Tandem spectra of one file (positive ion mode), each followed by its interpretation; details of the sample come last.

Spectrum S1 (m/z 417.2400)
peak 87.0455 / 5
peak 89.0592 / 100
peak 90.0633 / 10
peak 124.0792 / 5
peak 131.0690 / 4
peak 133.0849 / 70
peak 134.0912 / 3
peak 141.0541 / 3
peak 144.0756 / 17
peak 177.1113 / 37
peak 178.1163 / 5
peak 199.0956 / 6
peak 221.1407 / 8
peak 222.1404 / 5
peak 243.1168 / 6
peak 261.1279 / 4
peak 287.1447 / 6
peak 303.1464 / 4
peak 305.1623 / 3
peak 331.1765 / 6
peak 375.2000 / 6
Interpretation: Probably not a sample metabolite as such: magnesium adduct ion, MgC13H37N4O9+. Retention time: 3.8 min.

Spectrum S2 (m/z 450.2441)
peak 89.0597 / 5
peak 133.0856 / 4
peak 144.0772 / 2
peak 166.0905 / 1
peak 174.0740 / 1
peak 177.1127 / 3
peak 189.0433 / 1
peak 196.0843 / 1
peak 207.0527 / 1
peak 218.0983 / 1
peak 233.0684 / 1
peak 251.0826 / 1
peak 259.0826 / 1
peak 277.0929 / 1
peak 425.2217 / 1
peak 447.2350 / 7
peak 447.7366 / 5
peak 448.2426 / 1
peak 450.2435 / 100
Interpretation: Fragments with one fitting formula: 133.0856 C6H13O3+, 89.0597 C4H9O2+. Formula: undetermined. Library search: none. Retention time: 3.9 min.

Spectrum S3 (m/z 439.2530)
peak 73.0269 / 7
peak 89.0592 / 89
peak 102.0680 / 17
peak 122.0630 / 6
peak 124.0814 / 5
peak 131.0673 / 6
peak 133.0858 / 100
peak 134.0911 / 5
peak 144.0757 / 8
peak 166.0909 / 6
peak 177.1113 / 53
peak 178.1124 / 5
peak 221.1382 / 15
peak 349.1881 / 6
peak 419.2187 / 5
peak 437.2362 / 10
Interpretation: Fragments with one fitting formula: 133.0858 C6H13O3+, 89.0592 C4H9O2+. Candidate ion formulas, none certain: C20H39O10+, score 0.28. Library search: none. Retention time: 3.9 min.

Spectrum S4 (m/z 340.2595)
peak 82.0654 / 3
peak 83.0490 / 4
peak 83.0850 / 14 C6H11+
peak 100.0754 / 8 C5H10NO+
peak 100.1115 / 100 C6H14N+
peak 101.1142 / 7
peak 110.0599 / 8 C6H8NO+
peak 111.0427 / 13 C4H5N3O+•
peak 117.1383 / 7 C6H17N2+
peak 126.0906 / 6 C7H12NO+
peak 128.0698 / 10 C6H10NO2+
peak 139.0857 / 5 C7H11N2O+
peak 140.0696 / 5 C7H10NO2+
peak 141.1144 / 31
peak 155.1120 / 9
peak 164.1435 / 5 C11H18N+
peak 172.1560 / 6
peak 182.1532 / 98 C11H20NO+
peak 183.1564 / 12
peak 199.1797 / 21 C11H23N2O+
peak 209.1640 / 42 C12H21N2O+
peak 210.1488 / 56 C12H20NO2+
peak 211.1524 / 6
peak 213.1775 / 33
peak 226.1904 / 11 C12H24N3O+
peak 227.1749 / 29 C12H23N2O2+
peak 244.2013 / 3
peak 308.2321 / 7 C17H30N3O2+ loss of CH4O
peak 309.2190 / 5
peak 326.2801 / 21
peak 327.2818 / 3
peak 336.2265 / 3
Interpretation: Best ion formula, uncertain: C18H34N3O3+. Retention time: 4.0 min.
Possible structures for C18H33N3O3 [M+H]+ (probability): O=C1CCCCCNC(=O)CCCCC(=O)NCCCCCCN1 (in silico): 23%; something else: 77%

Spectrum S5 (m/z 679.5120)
peak 100.1125 / 2 C6H14N+
peak 128.0714 / 1
peak 182.1558 / 1
peak 209.1648 / 10 C12H21N2O+
peak 210.1484 / 10 C12H20NO2+
peak 211.1535 / 2
peak 226.1921 / 2
peak 227.1762 / 2
peak 228.1580 / 2
peak 309.2530 / 2 C18H33N2O2+
peak 326.2798 / 5 C18H36N3O2+
peak 327.2822 / 1
peak 336.2291 / 5 C20H32O4+•
peak 337.2206 / 2
peak 343.3051 / 1 C18H39N4O2+
peak 435.3350 / 4 C26H45NO4+•
peak 436.3206 / 2
peak 437.3210 / 1
peak 452.3596 / 3 C24H46N5O3+
peak 453.3507 / 2
peak 454.3457 / 1
peak 534.4422 / 1
peak 552.4453 / 3
peak 553.4602 / 1
peak 562.4014 / 2
peak 569.4784 / 1
peak 643.4959 / 1
peak 661.5001 / 18 C36H65N6O5+ loss of H2O
peak 662.5060 / 6
peak 663.5140 / 2
peak 679.5114 / 100 precursor
Interpretation: [M+H]+ of C36H66N6O6; best candidate, uncertain: O=C1CCCCC(=O)NCCCCCCNC(=O)CCCCC(=O)NCCCCCCNC(=O)CCCCC(=O)NCCCCCCN1. Retention time: 4.0 min.
Possible structures for C36H66N6O6 [M+H]+ (probability): O=C1CCCCC(=O)NCCCCCCNC(=O)CCCCC(=O)NCCCCCCNC(=O)CCCCC(=O)NCCCCCCN1: 60%; something else: 40%

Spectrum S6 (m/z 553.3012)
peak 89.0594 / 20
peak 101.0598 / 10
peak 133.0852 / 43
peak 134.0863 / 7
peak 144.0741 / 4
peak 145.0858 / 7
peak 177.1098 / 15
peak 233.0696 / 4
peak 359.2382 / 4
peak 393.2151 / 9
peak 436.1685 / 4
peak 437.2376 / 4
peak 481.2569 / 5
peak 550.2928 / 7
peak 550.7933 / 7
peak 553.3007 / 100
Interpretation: Fragments with one fitting formula: 145.0858 C7H13O3+, 101.0598 C5H9O2+, 89.0594 C4H9O2+. Formula: undetermined. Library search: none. Retention time: 4.0 min.

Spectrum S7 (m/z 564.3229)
peak 89.0598 / 100 C4H9O2+
peak 101.0588 / 15 C5H9O2+
peak 131.0689 / 16
peak 133.0857 / 89 C6H13O3+
peak 177.1124 / 48 C8H17O4+
peak 217.1039 / 16 C14H17S+
peak 261.1336 / 18 C12H21O6+
peak 305.1630 / 32
peak 317.1587 / 15 C15H25O7+
peak 349.1857 / 26 C16H29O8+
peak 361.1896 / 20
peak 393.2125 / 73 C18H33O9+
peak 394.2156 / 22
peak 405.2086 / 24
peak 437.2350 / 69 C24H37O5S+
peak 438.2420 / 27 C24H38O5S+•
peak 449.2430 / 29
peak 481.2599 / 66 C26H41O6S+ loss of CH9NO3
peak 482.2688 / 31 C26H42O6S+•
peak 493.2589 / 36
peak 525.2917 / 66
peak 526.2878 / 22
peak 537.2886 / 42
peak 538.2964 / 20
Interpretation: Best ion formula, uncertain: C27H50NO9S+. The call may need more than this one scan. Retention time: 4.0 min.

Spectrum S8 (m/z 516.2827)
peak 89.0593 / 2 C4H9O2+
peak 133.0849 / 2 C6H13O3+
peak 144.0776 / 2
peak 166.0906 / 1
peak 177.1122 / 3 C8H17O4+
peak 513.2714 / 3
peak 513.7722 / 1
peak 514.2671 / 1
peak 516.2822 / 100 precursor
Interpretation: Best ion formula, uncertain: C22H46NO10S+. This scan alone may not settle the call. Retention time: 4.0 min.

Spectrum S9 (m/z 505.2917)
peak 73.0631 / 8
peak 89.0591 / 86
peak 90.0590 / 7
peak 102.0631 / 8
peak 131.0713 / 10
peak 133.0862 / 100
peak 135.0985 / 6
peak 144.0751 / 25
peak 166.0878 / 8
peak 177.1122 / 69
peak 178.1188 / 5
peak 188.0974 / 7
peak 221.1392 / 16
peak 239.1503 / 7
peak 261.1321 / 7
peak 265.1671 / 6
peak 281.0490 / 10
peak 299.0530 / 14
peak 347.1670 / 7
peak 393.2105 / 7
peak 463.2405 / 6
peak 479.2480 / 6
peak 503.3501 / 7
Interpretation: Fragments with one fitting formula: 133.0862 C6H13O3+, 89.0591 C4H9O2+. Formula: undetermined. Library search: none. Retention time: 4.0 min.

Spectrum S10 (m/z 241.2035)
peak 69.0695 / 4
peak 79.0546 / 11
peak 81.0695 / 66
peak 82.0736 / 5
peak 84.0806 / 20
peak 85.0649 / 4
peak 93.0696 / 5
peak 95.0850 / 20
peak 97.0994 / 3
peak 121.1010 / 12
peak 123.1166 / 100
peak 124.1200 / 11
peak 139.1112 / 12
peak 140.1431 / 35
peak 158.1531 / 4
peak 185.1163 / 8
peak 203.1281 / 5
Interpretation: Fragments with one fitting formula: 140.1431 C9H18N+, 84.0806 C5H10N+. Formula: undetermined. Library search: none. Retention time: 4.1 min.

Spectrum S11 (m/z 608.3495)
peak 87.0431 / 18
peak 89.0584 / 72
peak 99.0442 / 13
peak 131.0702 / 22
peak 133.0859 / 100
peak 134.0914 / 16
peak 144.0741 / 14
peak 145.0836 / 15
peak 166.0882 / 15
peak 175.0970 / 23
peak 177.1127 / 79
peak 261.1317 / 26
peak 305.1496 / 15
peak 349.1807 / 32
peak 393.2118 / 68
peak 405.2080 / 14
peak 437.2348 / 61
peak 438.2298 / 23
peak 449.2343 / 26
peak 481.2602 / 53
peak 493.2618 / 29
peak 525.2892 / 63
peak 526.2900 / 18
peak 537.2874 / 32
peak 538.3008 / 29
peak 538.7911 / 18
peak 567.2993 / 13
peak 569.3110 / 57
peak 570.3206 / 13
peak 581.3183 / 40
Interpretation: Fragments with one fitting formula: 133.0859 C6H13O3+, 131.0702 C6H11O3+, 99.0442 C5H7O2+. Formula: undetermined. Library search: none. Retention time: 4.1 min.

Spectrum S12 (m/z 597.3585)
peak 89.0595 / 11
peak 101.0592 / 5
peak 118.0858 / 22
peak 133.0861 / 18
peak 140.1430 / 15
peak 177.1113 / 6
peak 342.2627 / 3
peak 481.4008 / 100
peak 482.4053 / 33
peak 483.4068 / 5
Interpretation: Fragments with one fitting formula: 140.1430 C9H18N+, 133.0861 C6H13O3+, 118.0858 C5H12NO2+, 101.0592 C5H9O2+, 89.0595 C4H9O2+. Formula: undetermined. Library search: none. Retention time: 4.1 min.

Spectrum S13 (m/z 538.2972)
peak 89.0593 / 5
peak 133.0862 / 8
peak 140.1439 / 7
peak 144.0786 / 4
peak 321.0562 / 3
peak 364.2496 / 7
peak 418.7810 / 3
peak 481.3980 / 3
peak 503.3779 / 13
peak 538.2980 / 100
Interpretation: Fragments with one fitting formula: 133.0862 C6H13O3+, 89.0593 C4H9O2+. Formula: undetermined. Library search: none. Retention time: 4.1 min.

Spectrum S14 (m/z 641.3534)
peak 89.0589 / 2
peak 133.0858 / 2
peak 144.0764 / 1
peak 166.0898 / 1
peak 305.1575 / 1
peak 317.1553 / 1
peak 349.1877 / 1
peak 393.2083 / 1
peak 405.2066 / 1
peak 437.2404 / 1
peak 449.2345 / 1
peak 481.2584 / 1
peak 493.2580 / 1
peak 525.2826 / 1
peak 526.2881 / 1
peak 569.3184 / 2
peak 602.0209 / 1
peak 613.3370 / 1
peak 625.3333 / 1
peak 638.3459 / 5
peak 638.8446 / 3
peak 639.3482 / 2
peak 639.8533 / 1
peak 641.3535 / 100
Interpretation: Fragments with one fitting formula: 144.0764 C5H10N3O2+, 133.0858 C6H13O3+. Formula: undetermined. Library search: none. Retention time: 4.1 min.

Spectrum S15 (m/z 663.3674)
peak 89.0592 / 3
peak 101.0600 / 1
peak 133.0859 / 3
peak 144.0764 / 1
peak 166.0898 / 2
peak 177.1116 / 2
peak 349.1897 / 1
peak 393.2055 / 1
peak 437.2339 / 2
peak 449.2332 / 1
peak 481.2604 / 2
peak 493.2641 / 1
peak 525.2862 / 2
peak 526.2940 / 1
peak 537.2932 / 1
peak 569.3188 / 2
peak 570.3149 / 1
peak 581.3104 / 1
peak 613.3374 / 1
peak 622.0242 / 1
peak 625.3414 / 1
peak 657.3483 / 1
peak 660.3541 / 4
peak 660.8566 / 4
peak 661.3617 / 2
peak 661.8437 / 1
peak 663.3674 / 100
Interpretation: Fragments with one fitting formula: 144.0764 C5H10N3O2+, 133.0859 C6H13O3+, 101.0600 C5H9O2+, 89.0592 C4H9O2+. Formula: undetermined. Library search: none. Retention time: 4.2 min.

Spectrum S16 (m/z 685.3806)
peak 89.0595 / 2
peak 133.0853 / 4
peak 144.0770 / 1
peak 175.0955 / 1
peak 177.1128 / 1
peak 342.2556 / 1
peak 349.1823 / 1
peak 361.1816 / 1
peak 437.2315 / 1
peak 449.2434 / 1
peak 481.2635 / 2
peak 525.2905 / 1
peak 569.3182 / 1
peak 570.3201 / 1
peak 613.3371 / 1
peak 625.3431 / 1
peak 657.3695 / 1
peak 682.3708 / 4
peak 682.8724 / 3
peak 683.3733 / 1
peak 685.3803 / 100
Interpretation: Fragments with one fitting formula: 144.0770 C5H10N3O2+, 89.0595 C4H9O2+. Formula: undetermined. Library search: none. Retention time: 4.2 min.

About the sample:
Source given for the study: Marine Sediment
Acquired on: impact
Run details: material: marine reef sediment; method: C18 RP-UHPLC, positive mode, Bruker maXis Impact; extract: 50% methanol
Data set: SEED Sediment Samples Dec 2018
